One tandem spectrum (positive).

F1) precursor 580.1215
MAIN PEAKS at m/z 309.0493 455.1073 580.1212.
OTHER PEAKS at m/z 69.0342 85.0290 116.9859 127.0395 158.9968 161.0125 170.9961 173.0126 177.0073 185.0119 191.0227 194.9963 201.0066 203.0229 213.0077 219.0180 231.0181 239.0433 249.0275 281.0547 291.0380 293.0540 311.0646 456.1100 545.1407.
Low-mass fragments fit 127.0395 C6H7O3+, 85.0290 C4H5O2+. No formula scored well. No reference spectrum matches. Eluted at 19 s.

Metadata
Organism or sample type: Rattus norvegicus
Mass spectrometer: Q Exactive
Material: feces
Latitude and longitude as deposited: 42.06 N, 87.67 W
Treatment: prebiotic diet (GOS and polydextrose)
Time: time point 2
Extract: methanol-water methanol-water (1:1)
Method: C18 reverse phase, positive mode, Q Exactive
Strain: Sprague Dawley
Project: ONR Primary - Stool and Plasma
Accession: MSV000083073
